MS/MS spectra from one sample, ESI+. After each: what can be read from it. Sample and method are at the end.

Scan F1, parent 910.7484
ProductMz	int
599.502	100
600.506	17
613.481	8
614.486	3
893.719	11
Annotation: Ion formula probably C57H100NO7+.
Peak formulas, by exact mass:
- 599.502 C39H67O4+
- 613.481 C39H65O5+
- 893.719 C57H97O7+ (loss of NH3)

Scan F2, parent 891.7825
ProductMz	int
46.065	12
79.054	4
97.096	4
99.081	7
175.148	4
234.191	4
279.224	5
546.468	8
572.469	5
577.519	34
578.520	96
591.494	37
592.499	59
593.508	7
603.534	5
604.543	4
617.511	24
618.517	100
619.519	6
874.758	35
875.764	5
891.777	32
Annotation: Mass differences fit NH3 to 874.758. Small ions: 99.081 C6H11O+, 46.065 C2H8N+. Formula: undetermined. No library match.

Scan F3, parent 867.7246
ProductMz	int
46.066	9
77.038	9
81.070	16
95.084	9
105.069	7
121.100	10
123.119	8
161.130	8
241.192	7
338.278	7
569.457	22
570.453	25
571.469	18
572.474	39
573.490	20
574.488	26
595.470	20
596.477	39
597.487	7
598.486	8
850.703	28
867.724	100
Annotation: Small ions: 105.069 C8H9+, 81.070 C6H9+, 77.038 C6H5+. Formula: undetermined. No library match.

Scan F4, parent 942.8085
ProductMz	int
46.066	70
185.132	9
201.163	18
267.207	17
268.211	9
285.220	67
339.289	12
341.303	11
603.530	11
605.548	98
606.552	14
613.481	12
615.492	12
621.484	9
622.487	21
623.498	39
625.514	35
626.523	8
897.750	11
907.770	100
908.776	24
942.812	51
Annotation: Mass differences fit H2O + NH3 to 907.770, C2H7N to 897.750. Small ions: 46.066 C2H8N+. Formula: undetermined. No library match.

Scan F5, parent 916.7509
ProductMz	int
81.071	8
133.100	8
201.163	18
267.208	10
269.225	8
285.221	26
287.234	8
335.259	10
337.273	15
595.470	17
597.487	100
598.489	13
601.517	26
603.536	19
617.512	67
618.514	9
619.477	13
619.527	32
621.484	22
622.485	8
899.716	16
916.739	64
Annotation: Formula: undetermined. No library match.

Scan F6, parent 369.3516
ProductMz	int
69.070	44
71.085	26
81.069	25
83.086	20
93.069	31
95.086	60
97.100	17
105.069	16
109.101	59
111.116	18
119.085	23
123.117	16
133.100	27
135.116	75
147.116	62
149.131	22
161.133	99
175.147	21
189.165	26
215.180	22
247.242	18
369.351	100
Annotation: Tentatively 5-beta-cholestan-3-beta,6-beta-diol, CC(C)CCCC(C)C1CCC2C3CC(O)C4CC(O)CCC4(C)C3CCC12C or a related isomer (C27H48O2, [M+H-2H2O]+). Likely class: Steroids and steroid derivatives. Confidence 0.66.
Peak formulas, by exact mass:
- 69.070 C5H9+
- 71.085 C5H11+
- 81.069 C6H9+
- 83.086 C6H11+
- 93.069 C7H9+
- 95.086 C7H11+
- 97.100 C7H13+
- 105.069 C8H9+
- 109.101 C8H13+
- 111.116 C8H15+
- 119.085 C9H11+
- 123.117 C9H15+
- 133.100 C10H13+
- 135.116 C10H15+
- 147.116 C11H15+
- 149.131 C11H17+
- 161.133 C12H17+
- 215.180 C16H23+ (loss of C11H22)
- 247.242 C18H31+ (loss of C9H14)
- 369.351 C27H45+ (precursor)

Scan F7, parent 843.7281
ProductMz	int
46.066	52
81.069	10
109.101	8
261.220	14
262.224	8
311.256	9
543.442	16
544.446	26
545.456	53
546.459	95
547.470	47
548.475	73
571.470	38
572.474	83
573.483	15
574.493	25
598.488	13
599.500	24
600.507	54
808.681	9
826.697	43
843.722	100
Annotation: Ion formula C53H96NO6+; adduct and structure open. The selected precursor is its M+1 isotope peak.

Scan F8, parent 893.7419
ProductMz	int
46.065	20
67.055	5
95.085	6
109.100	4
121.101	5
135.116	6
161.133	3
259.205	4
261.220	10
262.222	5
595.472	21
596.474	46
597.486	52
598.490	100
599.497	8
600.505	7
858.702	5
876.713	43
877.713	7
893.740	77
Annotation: Mass differences fit NH3 to 876.713. Small ions: 95.085 C7H11+, 67.055 C5H7+, 46.065 C2H8N+. Formula: undetermined. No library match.

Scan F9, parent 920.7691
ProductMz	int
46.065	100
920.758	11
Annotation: Ion formula probably C59H102NO6+. This scan alone may not settle the call. Confidence 0.84.

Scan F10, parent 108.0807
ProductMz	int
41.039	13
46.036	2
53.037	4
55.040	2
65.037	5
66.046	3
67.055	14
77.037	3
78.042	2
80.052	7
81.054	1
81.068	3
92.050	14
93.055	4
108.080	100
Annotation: Ion formula probably C7H10N+. The call may need more than this one scan. Confidence 0.84.
Peak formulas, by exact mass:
- 41.039 C3H5+ (loss of C4H5N)
- 67.055 C5H7+ (loss of C2H3N)
- 92.050 C6H6N+ (loss of CH4)
- 108.080 C7H10N+ (precursor)

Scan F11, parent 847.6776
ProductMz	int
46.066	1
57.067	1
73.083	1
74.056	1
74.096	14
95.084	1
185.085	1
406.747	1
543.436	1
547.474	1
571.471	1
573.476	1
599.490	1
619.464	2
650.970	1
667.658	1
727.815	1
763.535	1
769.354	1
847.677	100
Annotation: Small ions: 74.096 C4H12N+, 46.066 C2H8N+. Formula: undetermined. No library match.

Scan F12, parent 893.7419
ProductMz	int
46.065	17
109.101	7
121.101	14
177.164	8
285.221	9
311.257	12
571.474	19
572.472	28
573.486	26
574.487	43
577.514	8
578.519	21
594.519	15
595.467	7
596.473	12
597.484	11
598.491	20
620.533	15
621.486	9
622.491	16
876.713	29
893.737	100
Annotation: Ion formula C57H98NO6+; adduct and structure open. The selected precursor is its M+1 isotope peak.

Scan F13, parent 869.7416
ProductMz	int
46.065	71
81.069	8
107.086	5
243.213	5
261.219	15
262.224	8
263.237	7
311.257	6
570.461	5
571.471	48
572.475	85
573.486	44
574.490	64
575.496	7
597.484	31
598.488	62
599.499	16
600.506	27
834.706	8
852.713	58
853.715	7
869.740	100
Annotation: Mass differences fit NH3 to 852.713. Small ions: 81.069 C6H9+, 46.065 C2H8N+. Formula: undetermined. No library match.

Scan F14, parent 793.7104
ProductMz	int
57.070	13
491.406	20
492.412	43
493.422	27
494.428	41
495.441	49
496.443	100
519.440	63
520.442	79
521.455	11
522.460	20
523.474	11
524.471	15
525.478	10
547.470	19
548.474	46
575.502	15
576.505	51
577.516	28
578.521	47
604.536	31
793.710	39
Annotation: Small ions: 57.070 C4H9+. Formula: undetermined. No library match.

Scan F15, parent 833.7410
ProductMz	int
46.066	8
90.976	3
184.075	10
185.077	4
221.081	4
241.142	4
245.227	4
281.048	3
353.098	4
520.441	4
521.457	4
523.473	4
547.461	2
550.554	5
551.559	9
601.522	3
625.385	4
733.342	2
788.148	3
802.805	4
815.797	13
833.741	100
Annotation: Small ions: 46.066 C2H8N+. Formula: undetermined. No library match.

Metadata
Source: Homo sapiens
Mass spectrometer: 6545 Q-TOF LC/MS
This injection: dose: 20 uL injection
Study: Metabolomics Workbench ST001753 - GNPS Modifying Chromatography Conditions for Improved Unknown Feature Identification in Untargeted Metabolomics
Tags: GNPS
